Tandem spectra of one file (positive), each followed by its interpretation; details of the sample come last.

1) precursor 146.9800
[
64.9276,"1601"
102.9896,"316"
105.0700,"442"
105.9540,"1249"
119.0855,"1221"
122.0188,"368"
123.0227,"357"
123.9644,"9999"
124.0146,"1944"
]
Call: Likely inorganic or metal-containing ion. This scan alone may not settle the call. Estimated probability 0.76. Retention time: 315 s.

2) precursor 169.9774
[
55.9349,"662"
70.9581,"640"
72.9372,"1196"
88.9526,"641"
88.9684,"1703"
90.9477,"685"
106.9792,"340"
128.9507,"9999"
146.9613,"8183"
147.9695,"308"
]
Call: Likely inorganic or metal-containing ion. Estimated probability 0.80. Retention time: 317 s.

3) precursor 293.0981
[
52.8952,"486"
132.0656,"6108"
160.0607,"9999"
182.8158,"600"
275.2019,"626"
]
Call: Fragments: 160.0607 C6H10NO4+, 132.0656 C5H10NO3+. [M+H]+ of C10H16N2O8, probably EDTA, O=C(O)CN(CCN(CC(=O)O)CC(=O)O)CC(=O)O. Estimated probability 0.74. Retention time: 318 s.
Possible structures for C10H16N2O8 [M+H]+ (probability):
EDTA, O=C(O)CN(CCN(CC(=O)O)CC(=O)O)CC(=O)O (0.74)
O=CC(O)N(CCN(CC(=O)O)CC(=O)O)CC(=O)O (0.06)
O=COCN(CCN(CC(=O)O)CC(=O)O)CC(=O)O (0.05)
CC(=O)ON(CCN(CC(=O)O)CC(=O)O)CC(=O)O (0.05)
none of these (0.10)

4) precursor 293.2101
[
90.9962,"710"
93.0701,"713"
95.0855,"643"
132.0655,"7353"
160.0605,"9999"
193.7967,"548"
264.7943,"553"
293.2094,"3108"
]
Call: Fragments with one fitting formula: 95.0855 C7H11+, 93.0701 C7H9+. No formula scored well. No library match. Retention time: 320 s.

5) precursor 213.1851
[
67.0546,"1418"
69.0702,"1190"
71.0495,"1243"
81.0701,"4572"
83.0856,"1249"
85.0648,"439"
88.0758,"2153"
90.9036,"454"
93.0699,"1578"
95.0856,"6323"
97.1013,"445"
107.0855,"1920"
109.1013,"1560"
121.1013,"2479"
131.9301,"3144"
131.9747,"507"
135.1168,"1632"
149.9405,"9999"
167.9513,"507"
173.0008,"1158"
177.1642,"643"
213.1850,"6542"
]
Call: Main product ions: 135.1168 C10H15+, 107.0855 C8H11+, 95.0856 C7H11+, 81.0701 C6H9+. Ion C13H25O2+, likely [M+H]+ of C13H24O2; structure open. Estimated probability 0.88. Retention time: 322 s.

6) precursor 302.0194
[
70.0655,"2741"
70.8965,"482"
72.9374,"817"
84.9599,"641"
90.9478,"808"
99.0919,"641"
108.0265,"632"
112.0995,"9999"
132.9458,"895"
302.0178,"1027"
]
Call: Likely inorganic or metal-containing ion. This scan alone may not settle the call. Estimated probability 0.76. Retention time: 327 s.

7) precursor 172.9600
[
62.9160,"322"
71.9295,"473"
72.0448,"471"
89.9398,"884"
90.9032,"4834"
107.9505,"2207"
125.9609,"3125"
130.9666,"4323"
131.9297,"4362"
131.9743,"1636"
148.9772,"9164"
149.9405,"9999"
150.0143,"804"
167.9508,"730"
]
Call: Likely inorganic or metal-containing ion. Estimated probability 0.80. Retention time: 329 s.

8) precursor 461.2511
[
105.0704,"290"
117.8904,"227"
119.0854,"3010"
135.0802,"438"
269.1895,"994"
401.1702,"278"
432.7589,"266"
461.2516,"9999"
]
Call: Best ion formula, uncertain: C24H38NaO7+. This scan alone may not settle the call. Estimated probability 0.71. Retention time: 330 s.

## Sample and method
Organism or sample type: Homo sapiens
MS platform: Q Exactive
Preparation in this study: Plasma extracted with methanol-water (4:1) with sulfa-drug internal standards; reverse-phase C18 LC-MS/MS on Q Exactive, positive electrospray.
Sampling clock time: 8:05
Extract: methanol-water (4:1)
Material: blood plasma
Time: Visit2
Clinical group: healthy baseline
Method: C18 positive mode Q Exactive
Title: ONR Primary - Human-Plasma
MassIVE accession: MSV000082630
